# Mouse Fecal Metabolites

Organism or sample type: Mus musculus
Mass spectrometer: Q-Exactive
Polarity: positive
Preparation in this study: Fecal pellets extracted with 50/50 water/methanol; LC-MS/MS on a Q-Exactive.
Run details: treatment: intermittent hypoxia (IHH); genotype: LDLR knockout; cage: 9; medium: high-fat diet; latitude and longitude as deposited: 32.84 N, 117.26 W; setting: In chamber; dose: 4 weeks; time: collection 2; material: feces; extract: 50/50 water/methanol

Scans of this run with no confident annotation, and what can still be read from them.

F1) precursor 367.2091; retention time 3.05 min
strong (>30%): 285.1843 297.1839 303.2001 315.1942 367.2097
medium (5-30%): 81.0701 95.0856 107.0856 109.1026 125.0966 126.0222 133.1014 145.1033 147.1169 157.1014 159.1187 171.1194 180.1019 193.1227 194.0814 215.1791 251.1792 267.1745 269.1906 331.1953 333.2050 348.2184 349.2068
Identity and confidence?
Ion C20H31O6+, likely [M+H]+ of C20H30O6; structure open.

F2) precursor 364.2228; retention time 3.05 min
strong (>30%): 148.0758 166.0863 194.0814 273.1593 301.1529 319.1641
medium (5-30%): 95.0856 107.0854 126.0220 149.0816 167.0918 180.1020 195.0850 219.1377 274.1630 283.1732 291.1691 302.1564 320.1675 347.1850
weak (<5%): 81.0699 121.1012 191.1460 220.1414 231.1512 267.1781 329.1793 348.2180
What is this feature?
Ion formula probably C19H30N3O4+. This scan alone may not settle the call. (p = 0.72).
Peak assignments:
- 95.0856: C7H11+
- 107.0854: C8H11+
- 148.0758: C9H10NO+
- 166.0863: C9H12NO2+
- 180.1020: C10H14NO2+
- 194.0814: C10H12NO3+
- 219.1377: C14H19O2+
- 273.1593: C16H21N2O2+ (C3H9NO2 lost)
- 291.1691: C16H23N2O3+ (C3H7NO lost)
- 319.1641: C17H23N2O4+ (C2H7N lost)

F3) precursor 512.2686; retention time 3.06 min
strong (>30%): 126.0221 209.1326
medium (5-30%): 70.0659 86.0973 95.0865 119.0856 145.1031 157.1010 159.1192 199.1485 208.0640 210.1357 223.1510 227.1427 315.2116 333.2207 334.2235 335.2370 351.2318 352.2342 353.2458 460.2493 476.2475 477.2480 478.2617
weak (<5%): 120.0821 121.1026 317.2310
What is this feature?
Ion C26H42NO7S+, likely [M+H]+ of C26H41NO7S; structure open. Likely class: Steroids and steroid derivatives. (p = 0.74).
Chance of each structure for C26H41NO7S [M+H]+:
- 11% CC(CCC(=O)NCCS(=O)(=O)O)C1CCC2C3C(O)CC4=CC(=O)CCC4(C)C3CC(O)C12C (in silico)
- 89% something else
Peak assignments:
- 70.0659: C4H8N+
- 86.0973: C5H12N+
- 95.0865: C7H11+
- 119.0856: C9H11+
- 126.0221: C2H8NO3S+
- 157.1010: C12H13+
- 199.1485: C15H19+
- 208.0640: C7H14NO4S+
- 209.1326: C16H17+
- 223.1510: C14H23S+
- 227.1427: C16H19O+
- 315.2116: C24H27+
- 333.2207: C24H29O+
- 335.2370: C24H31O+
- 351.2318: C24H31O2+
- 353.2458: C24H33O2+
- 476.2475: C26H38NO5S+ (2 H2O lost)
